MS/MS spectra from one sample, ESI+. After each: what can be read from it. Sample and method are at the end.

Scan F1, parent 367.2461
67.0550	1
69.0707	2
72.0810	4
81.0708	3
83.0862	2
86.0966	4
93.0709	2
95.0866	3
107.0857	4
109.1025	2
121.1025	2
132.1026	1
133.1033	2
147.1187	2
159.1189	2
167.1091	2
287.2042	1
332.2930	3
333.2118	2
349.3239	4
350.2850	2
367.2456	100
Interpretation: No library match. Formula: undetermined. Low-mass fragments fit 107.0857 C8H11+, 95.0866 C7H11+, 86.0966 C5H12N+, 81.0708 C6H9+, 72.0810 C4H10N+. Commonly read as 86.0966 (leucine or isoleucine immonium), though other structures fit. RT 4.5 min.

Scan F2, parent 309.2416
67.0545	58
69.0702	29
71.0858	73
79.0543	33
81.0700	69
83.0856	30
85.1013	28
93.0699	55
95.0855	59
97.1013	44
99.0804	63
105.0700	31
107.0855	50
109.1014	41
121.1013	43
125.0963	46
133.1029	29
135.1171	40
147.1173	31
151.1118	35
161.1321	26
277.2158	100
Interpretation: Fragment formulas: 277.2158 C18H29O2+, 81.0700 C6H9+, 71.0858 C5H11+. Tentatively the lipid FA 18:3;O methyl ester (C19H32O3, [M+H]+). (p = 0.62). RT 4.5 min.

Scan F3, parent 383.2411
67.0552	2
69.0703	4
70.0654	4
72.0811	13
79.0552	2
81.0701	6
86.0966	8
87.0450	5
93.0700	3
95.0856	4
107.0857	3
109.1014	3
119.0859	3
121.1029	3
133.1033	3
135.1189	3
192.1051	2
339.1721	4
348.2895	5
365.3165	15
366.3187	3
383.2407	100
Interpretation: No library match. Formula: undetermined. Low-mass fragments fit 95.0856 C7H11+, 87.0450 C4H7O2+, 86.0966 C5H12N+, 81.0701 C6H9+, 72.0811 C4H10N+. Commonly read as 86.0966 (leucine or isoleucine immonium), though other structures fit. RT 4.4 min.

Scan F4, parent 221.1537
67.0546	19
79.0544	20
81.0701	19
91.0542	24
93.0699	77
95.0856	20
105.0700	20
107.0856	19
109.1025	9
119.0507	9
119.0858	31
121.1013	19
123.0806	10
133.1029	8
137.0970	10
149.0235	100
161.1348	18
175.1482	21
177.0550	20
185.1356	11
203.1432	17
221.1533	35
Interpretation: Fragment formulas: 175.1482 C13H19+, 119.0858 C9H11+, 93.0699 C7H9+, 91.0542 C7H7+. Ion formula C14H21O2+; adduct and structure open. (p = 0.99). RT 4.5 min.

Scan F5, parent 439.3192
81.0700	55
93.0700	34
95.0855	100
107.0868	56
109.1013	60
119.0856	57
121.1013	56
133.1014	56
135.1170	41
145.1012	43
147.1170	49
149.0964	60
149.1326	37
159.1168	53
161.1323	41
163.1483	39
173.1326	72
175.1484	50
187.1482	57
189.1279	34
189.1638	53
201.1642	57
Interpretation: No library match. Candidate ion formulas, none certain: C24H43N2O5+ (100% of fragment height). Low-mass fragments fit 173.1326 C13H17+, 133.1014 C10H13+, 119.0856 C9H11+, 109.1013 C8H13+, 95.0855 C7H11+. RT 4.5 min.

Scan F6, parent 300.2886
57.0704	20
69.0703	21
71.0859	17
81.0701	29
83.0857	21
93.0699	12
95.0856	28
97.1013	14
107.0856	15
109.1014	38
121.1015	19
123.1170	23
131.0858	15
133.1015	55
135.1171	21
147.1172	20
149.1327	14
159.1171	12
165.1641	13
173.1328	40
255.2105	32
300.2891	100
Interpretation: Ion C18H38NO2+, likely [M+NH4]+ of C18H34O2; structure open. A better scan would help confirm this. (p = 0.71). RT 4.4 min.

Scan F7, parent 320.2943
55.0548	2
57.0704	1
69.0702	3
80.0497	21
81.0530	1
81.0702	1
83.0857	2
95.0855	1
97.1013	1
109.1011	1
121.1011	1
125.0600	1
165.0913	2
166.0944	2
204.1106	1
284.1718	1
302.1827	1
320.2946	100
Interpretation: Fragment formulas: 83.0857 C6H11+, 80.0497 C5H6N+, 69.0702 C5H9+. Ion C21H38NO+, likely [M]+ of C21H38NO; structure open. (p = 0.83). RT 4.4 min.
Structure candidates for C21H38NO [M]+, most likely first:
- 16-pyridin-1-ium-1-ylhexadecan-1-ol, OCCCCCCCCCCCCCCCC[n+]1ccccc1 (0.16)
- other (0.84)

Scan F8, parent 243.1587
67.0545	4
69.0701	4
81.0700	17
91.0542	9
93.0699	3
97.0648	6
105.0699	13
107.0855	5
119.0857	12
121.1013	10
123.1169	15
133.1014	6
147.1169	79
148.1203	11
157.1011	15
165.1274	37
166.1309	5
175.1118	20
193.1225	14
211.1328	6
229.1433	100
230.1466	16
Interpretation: Assigned ions: 229.1433 C12H21O4+, 175.1118 C12H15O+, 165.1274 C11H17O+, 147.1169 C11H15+. Tentatively the lipid FA 12:2;O2 methyl ester (C13H22O4, [M+H]+). (p = 0.54). RT 4.5 min.

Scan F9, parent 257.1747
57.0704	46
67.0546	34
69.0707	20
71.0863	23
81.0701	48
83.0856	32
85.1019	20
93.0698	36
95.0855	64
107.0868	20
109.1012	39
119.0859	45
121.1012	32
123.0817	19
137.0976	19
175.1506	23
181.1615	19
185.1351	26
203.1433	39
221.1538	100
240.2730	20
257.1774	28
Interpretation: Main product ions: 221.1538 C14H21O2+, 119.0859 C9H11+, 109.1012 C8H13+, 95.0855 C7H11+, 81.0701 C6H9+, 57.0704 C4H9+. Tentatively the lipid FA 14:2;O2 (C14H24O4, [M+H]+). (p = 0.55). RT 4.5 min.

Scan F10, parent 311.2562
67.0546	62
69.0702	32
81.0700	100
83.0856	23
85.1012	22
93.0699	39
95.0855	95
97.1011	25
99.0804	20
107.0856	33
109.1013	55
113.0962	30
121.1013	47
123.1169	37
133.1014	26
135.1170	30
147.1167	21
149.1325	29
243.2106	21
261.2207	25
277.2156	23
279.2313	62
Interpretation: Ion formula C19H35O3+; adduct and structure open. A better scan would help confirm this. (p = 0.91). RT 4.6 min.

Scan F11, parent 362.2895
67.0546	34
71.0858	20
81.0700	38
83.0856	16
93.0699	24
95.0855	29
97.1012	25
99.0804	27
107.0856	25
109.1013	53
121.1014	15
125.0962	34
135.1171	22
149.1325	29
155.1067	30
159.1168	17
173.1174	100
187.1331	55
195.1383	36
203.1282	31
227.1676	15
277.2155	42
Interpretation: Assigned ions: 187.1331 C10H19O3+, 173.1174 C9H17O3+, 109.1013 C8H13+. Ion C19H40NO5+, likely [M+NH4]+ of C19H36O5; structure open. Likely class: Fatty Acyls. (p = 0.97). RT 4.5 min.

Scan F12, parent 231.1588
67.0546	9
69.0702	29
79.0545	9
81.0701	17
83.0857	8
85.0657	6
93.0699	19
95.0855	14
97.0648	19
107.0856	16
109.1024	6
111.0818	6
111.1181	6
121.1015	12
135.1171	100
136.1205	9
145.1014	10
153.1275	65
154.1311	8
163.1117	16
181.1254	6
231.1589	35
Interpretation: Peaks explained: 153.1275 C10H17O+, 135.1171 C10H15+, 97.0648 C6H9O+, 93.0699 C7H9+, 81.0701 C6H9+, 69.0702 C5H9+. Tentatively 11-methoxy-11-oxoundecanoic acid, COC(=O)CCCCCCCCCC(=O)O or a related isomer (C12H22O4, [M+H]+). (p = 0.51). RT 4.5 min.
Structure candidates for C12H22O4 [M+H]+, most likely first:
- 11-methoxy-11-oxoundecanoic acid, COC(=O)CCCCCCCCCC(=O)O (0.22)
- Dodecanedioic acid, O=C(O)CCCCCCCCCCC(=O)O (0.13)
- other (0.65)

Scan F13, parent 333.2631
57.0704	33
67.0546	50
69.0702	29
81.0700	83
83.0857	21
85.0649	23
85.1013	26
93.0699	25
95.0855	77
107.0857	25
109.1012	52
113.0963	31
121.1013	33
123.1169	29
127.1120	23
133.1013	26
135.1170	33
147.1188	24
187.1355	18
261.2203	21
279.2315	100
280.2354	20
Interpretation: Fragment formulas: 279.2315 C18H31O2+, 109.1012 C8H13+, 95.0855 C7H11+, 81.0700 C6H9+. Ion C18H37O5+, likely [M+H]+ of C18H36O5; structure open. (p = 0.97). RT 4.5 min.
Structure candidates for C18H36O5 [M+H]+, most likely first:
- 9,11,12-trihydroxyoctadecanoic acid, CCCCCCC(O)C(O)CC(O)CCCCCCCC(=O)O (0.09)
- 10,11,12-trihydroxyoctadecanoic acid, CCCCCCC(O)C(O)C(O)CCCCCCCCC(=O)O (0.06)
- 9,10,12-trihydroxyoctadecanoic acid, CCCCCCC(O)CC(O)C(O)CCCCCCCC(=O)O (0.05)
- other (0.80)

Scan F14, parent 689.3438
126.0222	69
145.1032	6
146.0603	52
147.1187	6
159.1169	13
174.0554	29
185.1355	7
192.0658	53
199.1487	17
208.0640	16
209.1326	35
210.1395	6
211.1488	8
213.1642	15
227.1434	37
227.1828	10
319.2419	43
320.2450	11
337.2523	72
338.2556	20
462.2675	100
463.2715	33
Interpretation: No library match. Formula: undetermined. Low-mass fragments fit 159.1169 C12H15+. RT 4.4 min.

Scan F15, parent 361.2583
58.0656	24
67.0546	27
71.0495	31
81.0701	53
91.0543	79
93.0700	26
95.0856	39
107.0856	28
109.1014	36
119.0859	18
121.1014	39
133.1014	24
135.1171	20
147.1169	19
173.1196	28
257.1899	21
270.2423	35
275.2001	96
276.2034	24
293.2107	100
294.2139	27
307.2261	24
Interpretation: Assigned ions: 293.2107 C18H29O3+, 275.2001 C18H27O2+. Tentatively the lipid FA 18:1;O4 methyl ester (C19H36O6, [M+H]+). (p = 0.58). RT 4.4 min.

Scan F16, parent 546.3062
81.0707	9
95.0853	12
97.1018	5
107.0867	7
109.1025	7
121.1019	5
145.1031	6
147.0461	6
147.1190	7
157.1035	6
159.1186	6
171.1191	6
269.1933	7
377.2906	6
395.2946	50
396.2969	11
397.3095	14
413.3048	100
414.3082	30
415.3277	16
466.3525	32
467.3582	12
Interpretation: Ion formula probably C27H48NO8S+. A better scan would help confirm this. RT 4.5 min.

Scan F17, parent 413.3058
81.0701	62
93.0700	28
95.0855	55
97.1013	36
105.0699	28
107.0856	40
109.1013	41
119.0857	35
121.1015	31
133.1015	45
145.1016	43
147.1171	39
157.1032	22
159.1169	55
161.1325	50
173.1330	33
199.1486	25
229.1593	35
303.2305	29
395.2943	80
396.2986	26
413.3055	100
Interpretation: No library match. Formula: undetermined. Neutral losses: H2O to 395.2943. Low-mass fragments fit 161.1325 C12H17+, 159.1169 C12H15+, 133.1015 C10H13+, 95.0855 C7H11+, 81.0701 C6H9+. RT 4.4 min.

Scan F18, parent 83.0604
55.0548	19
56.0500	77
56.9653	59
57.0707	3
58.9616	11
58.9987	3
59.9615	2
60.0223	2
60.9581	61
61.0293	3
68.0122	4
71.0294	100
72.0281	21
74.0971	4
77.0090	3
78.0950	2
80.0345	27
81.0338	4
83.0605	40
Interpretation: Ion formula C4H7N2+; adduct and structure open. A better scan would help confirm this. Much of the strong signal is not assigned to this ion. RT 4.6 min.

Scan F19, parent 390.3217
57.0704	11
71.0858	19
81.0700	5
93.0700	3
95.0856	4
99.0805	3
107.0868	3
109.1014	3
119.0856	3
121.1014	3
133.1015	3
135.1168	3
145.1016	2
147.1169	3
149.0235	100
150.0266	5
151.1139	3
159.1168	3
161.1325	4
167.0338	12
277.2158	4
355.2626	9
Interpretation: Ion formula C21H44NO5+; adduct and structure open. A better scan would help confirm this. RT 4.5 min.

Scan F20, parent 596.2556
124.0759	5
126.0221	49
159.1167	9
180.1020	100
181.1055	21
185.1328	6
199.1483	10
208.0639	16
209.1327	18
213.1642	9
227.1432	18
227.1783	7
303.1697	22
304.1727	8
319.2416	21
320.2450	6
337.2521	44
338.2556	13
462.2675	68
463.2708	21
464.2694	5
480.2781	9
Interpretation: Assigned ions: 180.1020 C10H14NO2+, 126.0221 C2H8NO3S+. Tentatively 3-Sulfocholyltaurine, CC(CCC(=O)NCCS(=O)(=O)O)C1CCC2C3C(O)CC4CC(OS(=O)(=O)O)CCC4(C)C3CC(O)C12C or a related isomer (C26H45NO10S2, [M+H]+). (p = 0.52). RT 4.5 min.
Structure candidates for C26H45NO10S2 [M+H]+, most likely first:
- 3-Sulfocholyltaurine, CC(CCC(=O)NCCS(=O)(=O)O)C1CCC2C3C(O)CC4CC(OS(=O)(=O)O)CCC4(C)C3CC(O)C12C (0.17)
- CC(CCC(=O)NCCS(=O)(=O)O)C1CCC2C3C(OS(=O)(=O)O)CC4CC(O)CCC4(C)C3CC(O)C12C (0.09)
- CC(CCC(=O)NCCS(=O)(=O)O)C1CCC2C3C(OS(=O)(=O)O)C(O)C4CC(O)CCC4(C)C3CCC12C (0.05)
- other (0.69)

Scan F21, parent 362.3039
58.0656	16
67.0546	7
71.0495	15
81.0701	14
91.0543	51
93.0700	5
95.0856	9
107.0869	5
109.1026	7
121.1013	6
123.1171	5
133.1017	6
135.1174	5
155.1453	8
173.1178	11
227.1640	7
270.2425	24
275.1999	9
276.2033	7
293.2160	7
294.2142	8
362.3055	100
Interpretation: Assigned ions: 270.2425 C16H32NO2+, 91.0543 C7H7+, 58.0656 C3H8N+. Tentatively C[N+](C)(CCCCCCCCCCCCCC(=O)O)Cc1ccccc1 or a related isomer (C23H40NO2, [M]+). Likely class: Benzene and substituted derivatives. (p = 0.51). RT 4.4 min.
Structure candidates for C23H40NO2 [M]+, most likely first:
- C[N+](C)(CCCCCCCCCCCCCC(=O)O)Cc1ccccc1 (0.42)
- other (0.58)

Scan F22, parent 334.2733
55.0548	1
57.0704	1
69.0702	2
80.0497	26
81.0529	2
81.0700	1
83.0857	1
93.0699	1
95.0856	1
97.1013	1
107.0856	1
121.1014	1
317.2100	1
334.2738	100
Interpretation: Likely 16-pyridin-1-ium-1-ylhexadecanoic acid, O=C(O)CCCCCCCCCCCCCCC[n+]1ccccc1 or a close isomer (C21H36NO2, [M]+). (p = 0.73). RT 4.3 min.
Structure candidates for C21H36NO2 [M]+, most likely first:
- 16-pyridin-1-ium-1-ylhexadecanoic acid, O=C(O)CCCCCCCCCCCCCCC[n+]1ccccc1 (0.73)
- other (0.27)

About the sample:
Source: Mus musculus
Instrument: Q-Exactive
Preparation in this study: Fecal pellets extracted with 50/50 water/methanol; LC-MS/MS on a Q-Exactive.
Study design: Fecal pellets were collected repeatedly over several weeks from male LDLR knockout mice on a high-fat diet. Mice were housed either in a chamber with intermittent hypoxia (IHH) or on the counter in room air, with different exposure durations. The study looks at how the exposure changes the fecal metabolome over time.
Setting: In chamber
Material: feces
Time: collection 1
Dose: 8 weeks
Medium: high-fat diet
Cage: 2
Latitude and longitude as deposited: 32.84 N, 117.26 W
Treatment: intermittent hypoxia (IHH)
Extract: 50/50 water/methanol
Genotype: LDLR knockout
Study: Mouse Fecal Metabolites
Accession: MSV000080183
